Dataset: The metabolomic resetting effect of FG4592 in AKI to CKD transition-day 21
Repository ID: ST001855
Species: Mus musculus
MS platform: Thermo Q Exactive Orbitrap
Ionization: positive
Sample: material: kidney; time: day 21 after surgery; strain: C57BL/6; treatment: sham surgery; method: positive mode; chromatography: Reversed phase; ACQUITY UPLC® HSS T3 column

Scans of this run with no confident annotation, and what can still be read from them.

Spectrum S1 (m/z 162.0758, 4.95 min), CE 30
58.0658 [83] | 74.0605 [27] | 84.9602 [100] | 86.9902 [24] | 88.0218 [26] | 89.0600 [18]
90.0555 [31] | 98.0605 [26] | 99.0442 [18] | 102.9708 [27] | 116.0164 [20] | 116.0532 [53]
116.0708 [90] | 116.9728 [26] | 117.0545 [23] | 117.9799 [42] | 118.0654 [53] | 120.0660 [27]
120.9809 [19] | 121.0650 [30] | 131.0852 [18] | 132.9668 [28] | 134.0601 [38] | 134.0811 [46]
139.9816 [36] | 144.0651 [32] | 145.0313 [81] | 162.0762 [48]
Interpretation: Likely formula C6H11NO4 ([M+H]+, ion C6H12NO4+). The spectrum may be mixed.

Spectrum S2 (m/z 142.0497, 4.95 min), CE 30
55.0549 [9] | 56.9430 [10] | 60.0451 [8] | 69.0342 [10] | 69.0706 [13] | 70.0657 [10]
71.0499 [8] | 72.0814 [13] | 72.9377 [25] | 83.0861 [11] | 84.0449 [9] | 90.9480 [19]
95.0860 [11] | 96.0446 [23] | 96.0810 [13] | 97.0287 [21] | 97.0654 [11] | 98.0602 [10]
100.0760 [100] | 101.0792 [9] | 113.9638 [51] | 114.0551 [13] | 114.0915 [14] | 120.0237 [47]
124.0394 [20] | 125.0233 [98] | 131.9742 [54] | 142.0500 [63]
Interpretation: The ion is C6H8NO3+. This ion alone may not settle the call. Some main peaks are unassigned, so the spectrum may be mixed. The spectrum may be mixed.

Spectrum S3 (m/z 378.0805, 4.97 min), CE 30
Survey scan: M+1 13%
97.0287 [13] "C5H5O2+" | 100.1124 [2] | 152.0566 [100] "C5H6N5O+" | 153.0605 [1] | 166.0723 [3] | 266.9580 [4]
Interpretation: [M+H]+ of C11H16N5O8P; a weak lead is COC1C(COP(=O)(O)O)OC(n2cnc3c(=O)[nH]c(N)nc32)C1O or something close to it.

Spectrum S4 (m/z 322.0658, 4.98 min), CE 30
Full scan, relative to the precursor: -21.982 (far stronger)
52.9781 [1] | 70.0656 [2] | 86.9828 [1] | 132.8488 [2] | 184.0971 [2] | 194.0797 [7] "C8H13NNaO3+"
202.1074 [51] | 203.1110 [2] | 205.0234 [3] | 224.0891 [100] "C9H15NNaO4+ loss of H3PO4" | 225.0930 [6] | 322.0668 [20] "C9H18NNaO8P+ precursor"
Interpretation: [M+Na]+ of C9H18NO8P, probably Phosphopantothenic acid, CC(C)(COP(=O)(O)O)C(O)C(=O)NCCC(=O)O. Likely class: Carboxylic acids and derivatives.
Structure candidates for C9H18NO8P [M+Na]+, most likely first: 0.79 Phosphopantothenic acid, CC(C)(COP(=O)(O)O)C(O)C(=O)NCCC(=O)O; 0.03 CC(C)(CO)C(O)C(=O)NCCC(=O)OP(=O)(O)O; 0.18 other

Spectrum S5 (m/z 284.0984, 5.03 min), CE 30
133.0495 [2] | 152.0566 [100] "C5H6N5O+" | 153.0407 [11] "C5H5N4O2+" | 153.0611 [2]
Interpretation: [M+H]+ of C10H13N5O5; probably Guanosine, Nc1nc2c(ncn2C2OC(CO)C(O)C2O)c(=O)[nH]1 or a near isomer. Likely class: Purine nucleosides.

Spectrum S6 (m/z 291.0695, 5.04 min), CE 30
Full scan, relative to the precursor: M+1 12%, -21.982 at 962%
72.0814 [5] "C4H10N+" | 118.0864 [4] | 122.9244 [1] | 127.0504 [2] | 129.1026 [3] | 145.0603 [2]
159.0276 [100] "C5H4N4NaO+" | 160.0316 [3] | 173.0559 [2] | 175.1077 [2] | 226.1185 [2] | 291.0685 [3] "C10H12N4NaO5+ precursor"
Interpretation: [M+Na]+ of C10H12N4O5, probably Inosine, O=c1nc[nH]c2c1ncn2C1OC(CO)C(O)C1O. Likely class: Purine nucleosides.
Structure candidates for C10H12N4O5 [M+Na]+, most likely first: 0.72 Inosine, O=c1nc[nH]c2c1ncn2C1OC(CO)C(O)C1O; 0.04 Allopurinol riboside, OCC1OC(n2ncc3c(O)ncnc32)C(O)C1O; 0.24 other

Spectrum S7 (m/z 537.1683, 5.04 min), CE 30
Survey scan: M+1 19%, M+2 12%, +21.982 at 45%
137.0457 [100] "C5H5N4O+" | 138.0500 [3]
Interpretation: Best ion formula, uncertain: C20H25N8O10+.
Structure candidates for C10H12N4O5 [2M+H]+, most likely first: 0.30 Inosine, O=c1nc[nH]c2c1ncn2C1OC(CO)C(O)C1O; 0.70 other

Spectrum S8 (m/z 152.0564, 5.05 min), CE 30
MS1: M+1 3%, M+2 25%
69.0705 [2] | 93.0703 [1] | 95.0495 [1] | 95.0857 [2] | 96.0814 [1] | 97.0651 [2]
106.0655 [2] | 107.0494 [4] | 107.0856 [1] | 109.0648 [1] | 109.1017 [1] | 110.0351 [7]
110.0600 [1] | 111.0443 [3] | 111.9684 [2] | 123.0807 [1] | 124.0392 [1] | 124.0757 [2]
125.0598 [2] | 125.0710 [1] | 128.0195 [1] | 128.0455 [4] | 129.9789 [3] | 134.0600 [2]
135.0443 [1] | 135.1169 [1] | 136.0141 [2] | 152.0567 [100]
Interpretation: Best ion formula, uncertain: C5H6N5O+.

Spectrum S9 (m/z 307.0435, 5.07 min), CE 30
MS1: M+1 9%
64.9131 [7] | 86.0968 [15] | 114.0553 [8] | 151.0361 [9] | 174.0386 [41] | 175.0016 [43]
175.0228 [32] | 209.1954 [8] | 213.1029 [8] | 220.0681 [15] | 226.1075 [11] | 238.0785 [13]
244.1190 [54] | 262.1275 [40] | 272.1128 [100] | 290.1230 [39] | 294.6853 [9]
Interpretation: The ion is C10H12KN4O5+. This ion alone may not settle the call. Some main peaks are unassigned, so the spectrum may be mixed.

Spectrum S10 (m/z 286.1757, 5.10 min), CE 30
55.0186 [2] | 57.0341 [6] "C3H5O+" | 60.0815 [27] "C3H10N+" | 69.0339 [2] | 70.0658 [3] | 73.0290 [7] "C3H5O2+"
84.0813 [2] | 85.0289 [10] "C4H5O2+" | 86.0969 [2] | 97.0285 [3] | 115.0390 [11] "C5H7O3+" | 131.0490 [6] "C9H7O+"
133.0498 [12] "C5H9O4+" | 152.0567 [11] | 152.0696 [2] | 153.0406 [89] | 154.0251 [2] | 154.0456 [15]
154.0734 [56] "C7H10N2O2+•" | 167.0812 [5] "C8H11N2O2+" | 168.0893 [18] "C8H12N2O2+•" | 183.0287 [64] | 209.0918 [8] "C10H13N2O3+ loss of C3H11NO" | 211.1684 [3]
227.1024 [100] "C10H15N2O4+ loss of C3H9N" | 228.1054 [9] | 237.1634 [2] | 286.1758 [57] "C13H24N3O4+ precursor"
Interpretation: Best ion formula, uncertain: C13H24N3O4+. This ion alone may not settle the call.

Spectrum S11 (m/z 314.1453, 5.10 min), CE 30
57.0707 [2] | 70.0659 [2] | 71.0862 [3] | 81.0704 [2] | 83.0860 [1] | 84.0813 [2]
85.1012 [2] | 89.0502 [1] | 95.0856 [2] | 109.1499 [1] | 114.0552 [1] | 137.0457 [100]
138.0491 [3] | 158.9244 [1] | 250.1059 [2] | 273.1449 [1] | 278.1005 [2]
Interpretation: By mass alone: 137.0457 C5H5N4O+. Tentative formulas, best first: C12H20N5O5+, score 0.58. The first would be C12H19N5O5 as [M+H]+.

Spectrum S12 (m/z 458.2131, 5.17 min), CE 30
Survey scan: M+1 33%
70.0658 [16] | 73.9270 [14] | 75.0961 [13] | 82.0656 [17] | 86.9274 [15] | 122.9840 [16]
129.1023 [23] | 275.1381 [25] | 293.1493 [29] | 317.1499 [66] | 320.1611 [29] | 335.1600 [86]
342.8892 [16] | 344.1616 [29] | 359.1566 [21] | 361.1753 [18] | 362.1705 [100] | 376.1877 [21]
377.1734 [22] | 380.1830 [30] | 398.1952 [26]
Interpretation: By mass alone: 129.1023 C6H13N2O+, 82.0656 C5H8N+, 70.0658 C4H8N+. Commonly read as 70.0658 (proline immonium), though other structures fit. Tentative formulas, best first: C20H32N3O9+, score 0.26.

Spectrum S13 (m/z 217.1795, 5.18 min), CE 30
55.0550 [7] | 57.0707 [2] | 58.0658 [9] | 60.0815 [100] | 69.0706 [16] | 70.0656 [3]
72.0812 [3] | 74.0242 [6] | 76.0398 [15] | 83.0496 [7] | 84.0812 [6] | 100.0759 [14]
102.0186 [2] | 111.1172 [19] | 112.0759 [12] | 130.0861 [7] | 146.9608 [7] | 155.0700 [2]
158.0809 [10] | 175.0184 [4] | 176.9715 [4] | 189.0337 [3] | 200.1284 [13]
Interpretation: The ion is C12H25O3+. This ion alone may not settle the call. The spectrum may be mixed.

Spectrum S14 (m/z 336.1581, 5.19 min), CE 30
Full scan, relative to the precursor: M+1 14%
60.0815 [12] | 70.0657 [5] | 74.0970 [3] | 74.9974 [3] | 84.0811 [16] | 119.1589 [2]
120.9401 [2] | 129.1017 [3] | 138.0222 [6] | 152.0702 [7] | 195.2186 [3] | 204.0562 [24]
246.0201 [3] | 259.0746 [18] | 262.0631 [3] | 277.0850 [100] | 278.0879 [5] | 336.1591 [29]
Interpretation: Mass differences fit C3H9N to 277.0850. By mass alone: 84.0811 C5H10N+, 60.0815 C3H10N+. Commonly read as 84.0811 (lysine or pipecolate immonium), though other structures fit. Tentative formulas, best first: C13H26N3O5S+, score 0.09.

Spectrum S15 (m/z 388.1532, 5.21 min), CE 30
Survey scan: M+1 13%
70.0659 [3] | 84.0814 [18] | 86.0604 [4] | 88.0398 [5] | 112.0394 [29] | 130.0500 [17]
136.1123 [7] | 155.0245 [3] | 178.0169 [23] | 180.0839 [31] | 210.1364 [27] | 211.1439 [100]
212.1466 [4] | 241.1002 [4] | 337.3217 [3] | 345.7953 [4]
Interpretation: By mass alone: 136.1123 C9H14N+, 130.0500 C5H8NO3+, 112.0394 C5H6NO2+, 84.0814 C5H10N+. Commonly read as 84.0814 (lysine or pipecolate immonium), though other structures fit. Tentative formulas, best first: C16H26N3O6S+, score 0.47.

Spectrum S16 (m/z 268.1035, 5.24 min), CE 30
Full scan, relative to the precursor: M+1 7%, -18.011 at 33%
57.0707 [1] | 70.0657 [3] | 81.0702 [1] | 84.0810 [1] | 95.0862 [1] | 97.0288 [1]
99.0444 [1] | 117.0548 [2] | 136.0617 [100] "C5H6N5+" | 137.0457 [40] "C5H5N4O+" | 137.0660 [1] | 152.0566 [49] "C5H6N5O+"
153.0400 [3] | 227.1429 [1] | 268.1031 [2] "C10H14N5O4+ precursor"
Interpretation: [M+H]+ of C10H13N5O4; best candidate, uncertain: Adenosine, Nc1ncnc2c1ncn2C1OC(CO)C(O)C1O. Likely class: Purine nucleosides.
Structure candidates for C10H13N5O4 [M+H]+, most likely first: 0.66 Adenosine, Nc1ncnc2c1ncn2C1OC(CO)C(O)C1O; 0.34 other

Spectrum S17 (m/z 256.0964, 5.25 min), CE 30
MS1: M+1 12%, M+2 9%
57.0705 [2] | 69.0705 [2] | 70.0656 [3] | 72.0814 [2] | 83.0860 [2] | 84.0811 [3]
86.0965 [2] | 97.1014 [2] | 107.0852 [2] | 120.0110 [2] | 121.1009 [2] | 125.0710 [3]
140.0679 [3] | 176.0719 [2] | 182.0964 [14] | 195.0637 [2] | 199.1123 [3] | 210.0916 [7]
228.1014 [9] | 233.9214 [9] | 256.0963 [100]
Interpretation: Mass differences fit CO to 228.1014, CH2O2 to 210.0916, C2H2O3 to 182.0964. By mass alone: 125.0710 C6H9N2O+, 107.0852 C8H11+, 97.1014 C7H13+, 86.0965 C5H12N+, 84.0811 C5H10N+, 83.0860 C6H11+, 72.0814 C4H10N+, 70.0656 C4H8N+, 69.0705 C5H9+, 57.0705 C4H9+. Commonly read as 86.0965 (leucine or isoleucine immonium), 84.0811 (lysine or pipecolate immonium), 70.0656 (proline immonium), though other structures fit.

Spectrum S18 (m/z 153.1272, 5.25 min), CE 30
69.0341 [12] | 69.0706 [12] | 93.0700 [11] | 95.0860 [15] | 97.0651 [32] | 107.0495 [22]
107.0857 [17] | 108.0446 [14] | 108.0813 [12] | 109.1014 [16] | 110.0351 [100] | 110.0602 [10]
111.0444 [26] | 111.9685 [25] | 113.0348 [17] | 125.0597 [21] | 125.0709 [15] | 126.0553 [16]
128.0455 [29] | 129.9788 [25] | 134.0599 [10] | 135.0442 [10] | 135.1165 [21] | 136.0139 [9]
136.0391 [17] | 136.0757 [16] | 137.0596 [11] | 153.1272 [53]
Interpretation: The ion is C10H17O+. The spectrum may be mixed.

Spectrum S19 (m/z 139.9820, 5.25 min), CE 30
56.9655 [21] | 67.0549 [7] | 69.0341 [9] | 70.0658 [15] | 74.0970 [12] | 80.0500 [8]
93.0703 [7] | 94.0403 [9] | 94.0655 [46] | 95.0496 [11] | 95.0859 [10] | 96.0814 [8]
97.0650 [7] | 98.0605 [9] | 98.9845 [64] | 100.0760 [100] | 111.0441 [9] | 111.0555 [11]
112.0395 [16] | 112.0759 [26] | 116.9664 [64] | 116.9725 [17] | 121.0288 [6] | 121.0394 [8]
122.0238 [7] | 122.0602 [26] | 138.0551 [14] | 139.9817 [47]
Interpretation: Not annotated. The spectrum may be mixed.
